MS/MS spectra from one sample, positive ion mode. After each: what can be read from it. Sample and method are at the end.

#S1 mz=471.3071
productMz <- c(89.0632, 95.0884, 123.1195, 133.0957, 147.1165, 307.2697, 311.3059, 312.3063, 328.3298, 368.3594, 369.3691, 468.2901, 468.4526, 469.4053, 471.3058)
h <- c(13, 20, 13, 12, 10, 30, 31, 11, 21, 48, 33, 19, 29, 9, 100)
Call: Tentative composition C27H44NaO5+. This scan alone may not settle the call. Much of the strong signal is not assigned to this ion. Observed at 509 s.

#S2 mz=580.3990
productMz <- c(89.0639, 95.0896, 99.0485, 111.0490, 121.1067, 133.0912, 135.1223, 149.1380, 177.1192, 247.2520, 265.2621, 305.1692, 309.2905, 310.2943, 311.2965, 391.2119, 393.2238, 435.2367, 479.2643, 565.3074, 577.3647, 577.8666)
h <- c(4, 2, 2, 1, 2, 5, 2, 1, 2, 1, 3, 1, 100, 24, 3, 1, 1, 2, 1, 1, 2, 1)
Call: Tentative composition C29H59NO8P+. This scan alone may not settle the call. Observed at 521 s.

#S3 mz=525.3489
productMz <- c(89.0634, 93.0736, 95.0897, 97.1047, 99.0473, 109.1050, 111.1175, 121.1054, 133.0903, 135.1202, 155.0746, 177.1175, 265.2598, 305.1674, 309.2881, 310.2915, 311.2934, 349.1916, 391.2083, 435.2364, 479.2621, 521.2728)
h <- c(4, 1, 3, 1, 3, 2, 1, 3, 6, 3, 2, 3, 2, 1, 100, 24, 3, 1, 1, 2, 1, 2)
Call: Tentative composition C26H50N2NaO7+. This ion alone may not settle the call. Observed at 525 s.

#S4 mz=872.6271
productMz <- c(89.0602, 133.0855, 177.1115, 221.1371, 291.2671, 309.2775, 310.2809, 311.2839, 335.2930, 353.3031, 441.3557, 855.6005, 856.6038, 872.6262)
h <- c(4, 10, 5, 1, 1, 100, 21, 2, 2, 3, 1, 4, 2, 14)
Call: Tentative composition C44H90NO15+. Observed at 532 s.
Annotated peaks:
309.2775: C20H37O2+
872.6262: precursor
Possible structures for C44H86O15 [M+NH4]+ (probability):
CCCCCCCCC=CCCCCCCCC(=O)OCCOCCOCCOCCOCCOCCOCCOCCOCCOCCOCCOCCOCCO (in silico) (22%)
other (78%)

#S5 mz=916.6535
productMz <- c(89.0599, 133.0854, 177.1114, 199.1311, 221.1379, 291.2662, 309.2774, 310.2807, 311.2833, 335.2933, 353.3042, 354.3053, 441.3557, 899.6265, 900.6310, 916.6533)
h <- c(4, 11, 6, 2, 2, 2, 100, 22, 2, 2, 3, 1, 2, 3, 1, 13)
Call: [M+NH4]+ of C46H90O16; a weak lead is CCCCCCCCC=CCCCCCCCC(=O)OCCOCCOCCOCCOCCOCCOCCOCCOCCOCCOCCOCCOCCOCCO or something close to it. Observed at 532 s.
Annotated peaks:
309.2774: C20H37O2+
916.6533: precursor

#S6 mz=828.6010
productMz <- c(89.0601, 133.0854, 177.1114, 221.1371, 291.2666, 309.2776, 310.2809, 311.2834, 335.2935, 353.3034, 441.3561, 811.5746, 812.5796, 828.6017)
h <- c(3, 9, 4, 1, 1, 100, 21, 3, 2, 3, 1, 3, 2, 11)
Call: [M+NH4]+ of C42H82O14; a weak lead is CCCCCCCCC=CCCCCCCCC(=O)OCCOCCOCCOCCOCCOCCOCCOCCOCCOCCOCCOCCO or something close to it. Observed at 534 s.
Annotated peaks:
309.2776: C20H37O2+
828.6017: precursor
Possible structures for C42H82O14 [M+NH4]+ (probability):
CCCCCCCCC=CCCCCCCCC(=O)OCCOCCOCCOCCOCCOCCOCCOCCOCCOCCOCCOCCO (58%)
CCCCCCCCC=CCCCCCCCC(=O)C(O)COCCOCCOCCOCCOCCOCCOCCOCCOCCOCCOCCO (5%)
other (37%)

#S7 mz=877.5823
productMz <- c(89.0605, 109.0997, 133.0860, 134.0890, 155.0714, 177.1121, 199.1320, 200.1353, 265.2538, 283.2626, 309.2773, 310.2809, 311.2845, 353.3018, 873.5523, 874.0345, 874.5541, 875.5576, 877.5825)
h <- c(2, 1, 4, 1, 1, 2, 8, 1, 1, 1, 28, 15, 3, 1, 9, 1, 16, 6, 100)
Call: Tentative composition C44H86NaO15+. This ion alone may not settle the call. Observed at 534 s.

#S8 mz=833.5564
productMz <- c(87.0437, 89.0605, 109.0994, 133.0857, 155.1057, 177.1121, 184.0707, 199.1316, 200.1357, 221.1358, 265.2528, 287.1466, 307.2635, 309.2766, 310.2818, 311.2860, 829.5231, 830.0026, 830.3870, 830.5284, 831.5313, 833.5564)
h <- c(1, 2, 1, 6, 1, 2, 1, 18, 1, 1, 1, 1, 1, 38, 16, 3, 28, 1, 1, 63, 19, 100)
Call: The ion is C42H82NaO14+. This ion alone may not settle the call. Observed at 536 s.

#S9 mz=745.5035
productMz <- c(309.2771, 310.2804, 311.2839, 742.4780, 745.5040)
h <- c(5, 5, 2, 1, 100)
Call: The ion is C38H74NaO12+. This ion alone may not settle the call. Observed at 537 s.

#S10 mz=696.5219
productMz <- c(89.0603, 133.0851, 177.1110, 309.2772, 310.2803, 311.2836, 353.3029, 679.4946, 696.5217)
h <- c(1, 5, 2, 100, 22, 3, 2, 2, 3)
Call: [M+NH4]+ of C36H70O11; a weak lead is CCCCCCCCC=CCCCCCCCC(=O)OCCOCCOCCOCCOCCOCCOCCOCCOCCO or something close to it. Observed at 537 s.
Annotated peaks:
309.2772: C20H37O2+
696.5217: precursor
Possible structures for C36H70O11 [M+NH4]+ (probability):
CCCCCCCCC=CCCCCCCCC(=O)OCCOCCOCCOCCOCCOCCOCCOCCOCCO (56%)
other (44%)

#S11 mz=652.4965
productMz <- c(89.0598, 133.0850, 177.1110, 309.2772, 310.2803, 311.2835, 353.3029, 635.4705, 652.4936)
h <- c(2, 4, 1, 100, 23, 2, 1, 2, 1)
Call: [M+NH4]+ of C34H66O10; a weak lead is CCCCCCCCC=CCCCCCCCC(=O)OCCOCCOCCOCCOCCOCCOCCOCCO or something close to it. Likely class: Fatty Acyls. Observed at 539 s.
Annotated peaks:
309.2772: C20H37O2+
652.4936: precursor
Possible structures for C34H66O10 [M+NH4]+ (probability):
CCCCCCCCC=CCCCCCCCC(=O)OCCOCCOCCOCCOCCOCCOCCOCCO (61%)
other (39%)

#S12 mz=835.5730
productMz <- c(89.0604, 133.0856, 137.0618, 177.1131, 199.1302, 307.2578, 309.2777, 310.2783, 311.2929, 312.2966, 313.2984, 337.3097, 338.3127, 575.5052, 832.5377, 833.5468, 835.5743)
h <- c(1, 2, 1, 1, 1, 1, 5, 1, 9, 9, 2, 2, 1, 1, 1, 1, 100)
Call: [M+Na]+ of C42H84O14; a weak lead is CCCCCCCCCCCCCCCCCC(=O)OCCOCCOCCOCCOCCOCCOCCOCCOCCOCCOCCOCCO or something close to it. Likely class: Fatty Acyls. This ion alone may not settle the call. Observed at 563 s.
Annotated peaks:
89.0604: C4H9O2+
199.1302: C9H20NaO3+
307.2578: C18H36NaO2+
311.2929: C20H39O2+
575.5052: C35H68NaO4+
835.5743: precursor

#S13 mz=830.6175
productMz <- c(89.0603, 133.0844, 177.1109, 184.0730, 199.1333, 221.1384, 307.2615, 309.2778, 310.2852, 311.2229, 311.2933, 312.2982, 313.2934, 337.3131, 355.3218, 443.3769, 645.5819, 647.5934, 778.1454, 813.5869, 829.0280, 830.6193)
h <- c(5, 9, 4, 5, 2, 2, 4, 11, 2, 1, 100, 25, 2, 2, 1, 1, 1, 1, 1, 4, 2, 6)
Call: [M+NH4]+ of C42H84O14; probably CCCCCCCCCCCCCCCCCC(=O)OCCOCCOCCOCCOCCOCCOCCOCCOCCOCCOCCOCCO or a near isomer. Likely class: Fatty Acyls. Observed at 564 s.
Annotated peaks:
89.0603: C4H9O2+
307.2615: C20H35O2+
309.2778: C20H37O2+
311.2933: C20H39O2+
830.6193: precursor
Possible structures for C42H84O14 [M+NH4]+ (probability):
CCCCCCCCCCCCCCCCCC(=O)OCCOCCOCCOCCOCCOCCOCCOCCOCCOCCOCCOCCO (70%)
other (30%)

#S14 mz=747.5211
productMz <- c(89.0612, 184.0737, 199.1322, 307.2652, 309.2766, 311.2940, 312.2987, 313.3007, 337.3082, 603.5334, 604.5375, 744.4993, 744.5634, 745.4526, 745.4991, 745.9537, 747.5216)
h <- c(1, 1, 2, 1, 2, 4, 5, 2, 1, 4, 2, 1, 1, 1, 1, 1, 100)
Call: Tentative composition C40H76O10P+. This scan alone may not settle the call. Observed at 566 s.
Annotated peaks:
199.1322: C11H19O3+
307.2652: C20H35O2+
309.2766: C20H37O2+
311.2940: C20H39O2+
337.3082: C22H41O2+
747.5216: precursor

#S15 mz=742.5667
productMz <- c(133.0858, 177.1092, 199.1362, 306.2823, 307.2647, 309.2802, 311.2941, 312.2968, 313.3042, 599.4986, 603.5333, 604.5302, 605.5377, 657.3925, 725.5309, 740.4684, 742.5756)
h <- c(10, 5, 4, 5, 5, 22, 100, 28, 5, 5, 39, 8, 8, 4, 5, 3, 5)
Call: [M+NH4]+ of C38H76O12; a weak lead is CCCCCCCCCCCCCCCCCC(=O)OCCOCCOCCOCCOCCOCCOCCOCCOCCOCCO or something close to it. Likely class: Fatty Acyls. Observed at 567 s.
Annotated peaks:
306.2823: C20H36NO+
307.2647: C20H35O2+
309.2802: C20H37O2+
311.2941: C20H39O2+
742.5756: precursor
Possible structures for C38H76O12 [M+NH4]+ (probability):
CCCCCCCCCCCCCCCCCC(=O)OCCOCCOCCOCCOCCOCCOCCOCCOCCOCCO (63%)
other (37%)

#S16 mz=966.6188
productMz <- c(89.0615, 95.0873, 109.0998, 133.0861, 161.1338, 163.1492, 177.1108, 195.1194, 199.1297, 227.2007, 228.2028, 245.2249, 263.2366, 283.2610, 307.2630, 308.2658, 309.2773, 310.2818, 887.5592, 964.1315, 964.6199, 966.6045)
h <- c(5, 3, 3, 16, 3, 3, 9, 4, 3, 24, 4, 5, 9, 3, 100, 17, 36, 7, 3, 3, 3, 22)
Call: Tentative composition C56H90NO8P2+. This ion alone may not settle the call. Observed at 624 s.
Annotated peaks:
227.2007: C14H27O2+
245.2249: C18H29+
263.2366: C18H31O+
307.2630: C20H35O2+
309.2773: C20H37O2+
966.6045: precursor

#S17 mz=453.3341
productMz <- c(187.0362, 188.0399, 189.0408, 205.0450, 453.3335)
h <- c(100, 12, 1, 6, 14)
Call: Tentative composition C28H46NaO3+. Observed at 639 s.
Annotated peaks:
187.0362: C9H8NaO3+
453.3335: precursor
Possible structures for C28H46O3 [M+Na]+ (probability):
Cc1c(O)cc2c(c1C=O)OC(C)(CCCC(C)CCCC(C)CCCC(C)C)CC2 (11%)
Cc1cc(O)c(C=O)c2c1OC(C)(CCCC(C)CCCC(C)CCCC(C)C)CC2 (10%)
CC(=O)c1c(O)ccc2c1OC(C)(CCCC(C)CCCC(C)CCCC(C)C)CC2 (6%)
CC(=O)c1cc2c(cc1O)OC(C)(CCCC(C)CCCC(C)CCCC(C)C)CC2 (4%)
other (69%)

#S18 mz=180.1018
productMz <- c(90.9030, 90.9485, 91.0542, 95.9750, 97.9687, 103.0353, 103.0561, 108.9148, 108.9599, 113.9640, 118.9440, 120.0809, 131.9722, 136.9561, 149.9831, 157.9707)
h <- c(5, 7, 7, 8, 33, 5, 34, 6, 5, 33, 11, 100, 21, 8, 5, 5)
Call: Likely formula C10H13NO2 ([M+H]+, ion C10H14NO2+). Observed at 809 s.
Annotated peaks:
91.0542: C7H7+
103.0561: C8H7+
120.0809: C8H10N+
Possible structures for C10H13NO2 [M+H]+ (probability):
Methyl l-phenylalaninate, COC(=O)C(N)Cc1ccccc1 (21%)
N-(1-hydroxy-2-phenylethyl)acetamide, CC(=O)NC(O)Cc1ccccc1 (3%)
other (76%)

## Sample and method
Source given for the study: food metagenome
Mass spectrometer: maXis
Material: beverage
Method: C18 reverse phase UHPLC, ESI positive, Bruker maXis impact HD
Food category: beverage_nonalcoholic
Extract: ethanol-water (9:1)
Setting: liquid
Data set: GFOP - Food - Beverage - Data set 1
Keywords: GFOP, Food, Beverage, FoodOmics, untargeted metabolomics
